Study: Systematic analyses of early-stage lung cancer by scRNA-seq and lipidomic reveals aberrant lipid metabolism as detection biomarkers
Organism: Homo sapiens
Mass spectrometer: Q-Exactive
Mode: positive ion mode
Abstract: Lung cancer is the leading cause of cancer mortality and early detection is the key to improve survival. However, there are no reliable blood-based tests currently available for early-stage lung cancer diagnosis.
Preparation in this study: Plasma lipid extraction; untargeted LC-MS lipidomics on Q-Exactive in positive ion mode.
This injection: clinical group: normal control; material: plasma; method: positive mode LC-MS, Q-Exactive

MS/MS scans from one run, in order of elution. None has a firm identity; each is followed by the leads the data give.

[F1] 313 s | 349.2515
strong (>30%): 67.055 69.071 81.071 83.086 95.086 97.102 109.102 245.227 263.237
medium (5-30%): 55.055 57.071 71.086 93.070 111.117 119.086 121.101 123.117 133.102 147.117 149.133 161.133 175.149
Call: C19H38ClO3+; most likely C19H37ClO3 as [M+H]+. No structure assigned. This ion alone may not settle the call.
Annotated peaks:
  m/z 263.237 C18H31O+ (loss of CH7ClO2)
  m/z 245.227 C18H29+
  m/z 175.149 C13H19+
  m/z 161.133 C12H17+
  m/z 149.133 C11H17+
  m/z 147.117 C11H15+
  m/z 133.102 C10H13+
  m/z 123.117 C9H15+
  m/z 121.101 C9H13+
  m/z 119.086 C9H11+
  m/z 111.117 C8H15+
  m/z 109.102 C8H13+
  m/z 97.102 C7H13+
  m/z 95.086 C7H11+
  m/z 93.070 C7H9+
  m/z 83.086 C6H11+
  m/z 81.071 C6H9+
  m/z 71.086 C5H11+
  m/z 69.071 C5H9+
  m/z 67.055 C5H7+
  m/z 57.071 C4H9+
  m/z 55.055 C4H7+

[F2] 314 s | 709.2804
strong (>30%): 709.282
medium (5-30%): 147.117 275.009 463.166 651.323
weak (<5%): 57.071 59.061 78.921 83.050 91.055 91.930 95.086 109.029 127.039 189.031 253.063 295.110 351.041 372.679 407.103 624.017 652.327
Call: Small ions: 91.055 C7H7+, 59.061 C2H7N2+, 57.071 C4H9+.

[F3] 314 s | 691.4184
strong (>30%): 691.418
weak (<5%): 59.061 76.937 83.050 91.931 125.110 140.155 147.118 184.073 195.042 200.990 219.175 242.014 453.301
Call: Ion formula probably C40H60NaO8+. A better scan would help confirm this.

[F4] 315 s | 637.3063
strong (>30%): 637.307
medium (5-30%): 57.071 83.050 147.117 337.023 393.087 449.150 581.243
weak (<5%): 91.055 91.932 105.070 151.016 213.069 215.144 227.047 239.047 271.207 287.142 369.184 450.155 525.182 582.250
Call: Ion formula probably C33H51O8P2+.
Annotated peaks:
  m/z 637.307 precursor
  m/z 581.243 C29H43O8P2+ (loss of C4H8)
  m/z 525.182 C25H35O8P2+
  m/z 449.150 C19H31O8P2+
  m/z 393.087 C15H23O8P2+
  m/z 369.184 C19H30O5P+
  m/z 287.142 C14H24O4P+
  m/z 271.207 C19H27O+
  m/z 227.047 C10H12O4P+
  m/z 215.144 C15H19O+
  m/z 213.069 C10H14O3P+
  m/z 151.016 C4H8O4P+
  m/z 147.117 C11H15+
  m/z 105.070 C8H9+
  m/z 91.055 C7H7+
  m/z 83.050 C5H7O+
  m/z 57.071 C4H9+

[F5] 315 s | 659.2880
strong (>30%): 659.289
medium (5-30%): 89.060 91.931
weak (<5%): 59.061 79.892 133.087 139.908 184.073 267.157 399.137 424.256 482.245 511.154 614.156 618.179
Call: Ion formula probably C33H50NaO8P2+. This ion alone may not settle the call.

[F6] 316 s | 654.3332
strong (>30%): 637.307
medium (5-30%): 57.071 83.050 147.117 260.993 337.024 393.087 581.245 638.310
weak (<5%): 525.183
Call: Tentatively CC(C)(C)c1ccc(OP2(=O)OCC3(CO2)COP(=O)(Oc2ccc(C(C)(C)C)cc2C(C)(C)C)OC3)c(C(C)(C)C)c1 (C33H50O8P2, [M+NH4]+).
Chance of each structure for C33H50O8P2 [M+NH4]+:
  CC(C)(C)c1ccc(OP2(=O)OCC3(CO2)COP(=O)(Oc2ccc(C(C)(C)C)cc2C(C)(C)C)OC3)c(C(C)(C)C)c1 (0.62)
  not listed (0.38)
Annotated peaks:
  m/z 637.307 C33H51O8P2+ (loss of NH3)
  m/z 581.245 C29H43O8P2+ (loss of C4H11N)
  m/z 525.183 C25H35O8P2+
  m/z 393.087 C15H23O8P2+
  m/z 260.993 C5H11O8P2+
  m/z 147.117 C11H15+
  m/z 83.050 C5H7O+
  m/z 57.071 C4H9+

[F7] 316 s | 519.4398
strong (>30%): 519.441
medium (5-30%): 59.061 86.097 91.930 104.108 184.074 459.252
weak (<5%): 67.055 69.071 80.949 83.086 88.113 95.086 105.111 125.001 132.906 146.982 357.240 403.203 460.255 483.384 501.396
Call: Small ions: 104.108 C5H14NO+, 95.086 C7H11+, 88.113 C5H14N+, 86.097 C5H12N+, 69.071 C5H9+, 67.055 C5H7+, 59.061 C2H7N2+. Commonly read as 104.108 (choline), though other structures fit.

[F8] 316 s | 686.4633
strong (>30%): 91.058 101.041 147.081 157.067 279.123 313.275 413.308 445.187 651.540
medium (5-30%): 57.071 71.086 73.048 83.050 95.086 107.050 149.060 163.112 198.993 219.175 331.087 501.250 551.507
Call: C40H64NO8+; most likely C40H60O8 as [M+NH4]+. No structure assigned. Likely class: Benzene and substituted derivatives.
Chance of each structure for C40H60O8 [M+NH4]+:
  CC(C)(C)c1cc(CCC(=O)OCC2(COC(=O)CCc3cc(C(C)(C)C)c(O)c(C(C)(C)C)c3)COCOC2)cc(C(C)(C)C)c1O (in silico) (0.15)
  CC(COC=O)(COC(=O)CCc1cc(C(C)(C)C)c(O)c(C(C)(C)C)c1)COC(=O)CCc1cc(C(C)(C)C)c(O)c(C(C)(C)C)c1 (0.04)
  not listed (0.81)
Annotated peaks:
  m/z 501.250 C28H37O8+
  m/z 445.187 C24H29O8+
  m/z 413.308 C27H41O3+
  m/z 313.275 C19H37O3+
  m/z 279.123 C15H19O5+
  m/z 219.175 C15H23O+
  m/z 163.112 C11H15O+
  m/z 157.067 C11H9O+
  m/z 149.060 C9H9O2+
  m/z 147.081 C10H11O+
  m/z 107.050 C7H7O+
  m/z 95.086 C7H11+
  m/z 83.050 C5H7O+
  m/z 71.086 C5H11+
  m/z 57.071 C4H9+

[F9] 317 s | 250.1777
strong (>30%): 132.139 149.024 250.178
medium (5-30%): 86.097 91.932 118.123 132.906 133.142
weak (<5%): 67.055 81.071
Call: [M+Na]+ of C13H25NO2; a weak lead is 13-aminotridec-8-enoic acid, NCCCCC=CCCCCCCC(=O)O or something close to it. This ion alone may not settle the call.
Annotated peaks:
  m/z 250.178 precursor
  m/z 132.139 C7H18NO+
  m/z 118.123 C6H16NO+
  m/z 86.097 C5H12N+

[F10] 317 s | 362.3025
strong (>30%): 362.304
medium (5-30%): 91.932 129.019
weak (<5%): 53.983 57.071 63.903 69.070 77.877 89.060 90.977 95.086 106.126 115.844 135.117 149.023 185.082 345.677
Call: Ion formula probably C21H41NNaO2+. This ion alone may not settle the call.

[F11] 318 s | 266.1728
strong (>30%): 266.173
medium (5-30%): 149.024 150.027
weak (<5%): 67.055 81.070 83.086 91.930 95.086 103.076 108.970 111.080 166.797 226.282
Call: The ion is C13H25NNaO3+. This ion alone may not settle the call.

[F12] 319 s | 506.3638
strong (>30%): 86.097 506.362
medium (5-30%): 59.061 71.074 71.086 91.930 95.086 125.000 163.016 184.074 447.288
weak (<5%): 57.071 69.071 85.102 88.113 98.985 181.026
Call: Ion formula probably C26H53NO6P+. Likely class: Glycerophospholipids. A better scan would help confirm this.
Annotated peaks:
  m/z 506.362 precursor
  m/z 447.288 C23H44O6P+ (loss of C3H9N)
  m/z 181.026 C5H10O5P+
  m/z 163.016 C5H8O4P+
  m/z 125.000 C2H6O4P+
  m/z 98.985 H4O4P+
  m/z 95.086 C7H11+
  m/z 88.113 C5H14N+
  m/z 86.097 C5H12N+
  m/z 85.102 C6H13+
  m/z 71.086 C5H11+
  m/z 57.071 C4H9+

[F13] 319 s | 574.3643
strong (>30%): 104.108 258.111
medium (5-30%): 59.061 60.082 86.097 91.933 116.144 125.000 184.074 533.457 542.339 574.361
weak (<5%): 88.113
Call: Ion formula probably C28H58KNO6P+.
Annotated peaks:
  m/z 574.361 precursor
  m/z 542.339 C27H54KNO5P+ (loss of CH4O)
  m/z 116.144 C7H18N+
  m/z 104.108 C5H14NO+
  m/z 88.113 C5H14N+
  m/z 86.097 C5H12N+
  m/z 60.082 C3H10N+

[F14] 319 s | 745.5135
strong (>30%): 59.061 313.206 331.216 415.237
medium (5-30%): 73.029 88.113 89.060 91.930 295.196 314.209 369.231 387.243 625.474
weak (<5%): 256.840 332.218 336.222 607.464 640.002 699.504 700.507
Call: Small ions: 89.060 C4H9O2+, 88.113 C5H14N+, 73.029 C3H5O2+, 59.061 C2H7N2+.

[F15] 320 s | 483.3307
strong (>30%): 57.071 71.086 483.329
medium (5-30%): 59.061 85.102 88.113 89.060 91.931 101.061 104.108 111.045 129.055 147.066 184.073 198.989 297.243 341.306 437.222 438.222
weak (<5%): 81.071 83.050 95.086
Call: Small ions: 104.108 C5H14NO+, 95.086 C7H11+, 89.060 C4H9O2+, 88.113 C5H14N+, 85.102 C6H13+, 81.071 C6H9+, 71.086 C5H11+, 59.061 C2H7N2+, 57.071 C4H9+. Commonly read as 104.108 (choline), 89.060 (polyethylene glycol unit), though other structures fit.

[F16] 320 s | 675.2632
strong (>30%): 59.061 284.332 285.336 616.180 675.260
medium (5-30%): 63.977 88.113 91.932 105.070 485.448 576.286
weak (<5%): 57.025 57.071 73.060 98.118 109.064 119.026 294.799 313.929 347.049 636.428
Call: Ion formula probably C33H50KO8P2+. This ion alone may not settle the call. Much of the strong signal is not assigned to this ion.

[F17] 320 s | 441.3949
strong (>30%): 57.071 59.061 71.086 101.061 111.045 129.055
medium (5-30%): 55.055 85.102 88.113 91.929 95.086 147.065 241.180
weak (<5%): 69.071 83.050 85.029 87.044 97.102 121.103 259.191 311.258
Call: C27H53O4+; most likely C27H52O4 as [M+H]+. No structure assigned. Likely class: Fatty Acyls.
Chance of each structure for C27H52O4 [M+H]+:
  CCCCCCCCCCCCCOC(=O)CCCCC(=O)OCCCCCCCC (in silico) (0.14)
  not listed (0.86)
Annotated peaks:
  m/z 311.258 C19H35O3+
  m/z 259.191 C14H27O4+
  m/z 241.180 C14H25O3+
  m/z 147.065 C6H11O4+
  m/z 129.055 C6H9O3+
  m/z 111.045 C6H7O2+
  m/z 101.061 C5H9O2+
  m/z 95.086 C7H11+
  m/z 85.102 C6H13+
  m/z 83.050 C5H7O+
  m/z 71.086 C5H11+
  m/z 69.071 C5H9+
  m/z 57.071 C4H9+
  m/z 55.055 C4H7+

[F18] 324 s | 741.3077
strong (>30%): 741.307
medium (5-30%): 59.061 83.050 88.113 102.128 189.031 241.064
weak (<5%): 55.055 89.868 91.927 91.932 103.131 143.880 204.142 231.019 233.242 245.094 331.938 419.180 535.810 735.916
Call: Small ions: 102.128 C6H16N+, 88.113 C5H14N+, 59.061 C2H7N2+, 55.055 C4H7+.

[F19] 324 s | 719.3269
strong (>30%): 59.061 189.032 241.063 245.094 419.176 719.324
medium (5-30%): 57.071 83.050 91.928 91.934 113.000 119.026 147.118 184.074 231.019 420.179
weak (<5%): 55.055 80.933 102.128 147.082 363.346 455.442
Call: Small ions: 147.118 C11H15+, 59.061 C2H7N2+, 57.071 C4H9+.

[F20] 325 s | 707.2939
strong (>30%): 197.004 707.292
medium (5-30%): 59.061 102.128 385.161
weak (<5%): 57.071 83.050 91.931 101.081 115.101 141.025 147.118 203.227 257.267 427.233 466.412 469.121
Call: Small ions: 147.118 C11H15+, 102.128 C6H16N+, 59.061 C2H7N2+, 57.071 C4H9+.

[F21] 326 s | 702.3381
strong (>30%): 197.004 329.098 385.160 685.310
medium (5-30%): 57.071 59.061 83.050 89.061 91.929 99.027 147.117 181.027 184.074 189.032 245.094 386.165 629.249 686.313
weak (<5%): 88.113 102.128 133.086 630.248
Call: Formula candidates: C40H46F2N3O6+, score 0.78; C39H48N3O9+, score 0.11. If C40H46F2N3O6+: assigned ions: 685.310 C40H43F2N2O6+, 630.248 C35H34F2N3O6+, 629.249 C36H35F2N2O6+, 147.117 C11H15+, 102.128 C6H16N+, 99.027 C2H5F2O2+, 88.113 C5H14N+, 83.050 C5H7O+, 59.061 C2H7N2+, 57.071 C4H9+.

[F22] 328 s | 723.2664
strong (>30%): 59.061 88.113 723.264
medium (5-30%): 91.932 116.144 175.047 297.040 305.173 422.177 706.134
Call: Small ions: 116.144 C7H18N+, 88.113 C5H14N+, 59.061 C2H7N2+.
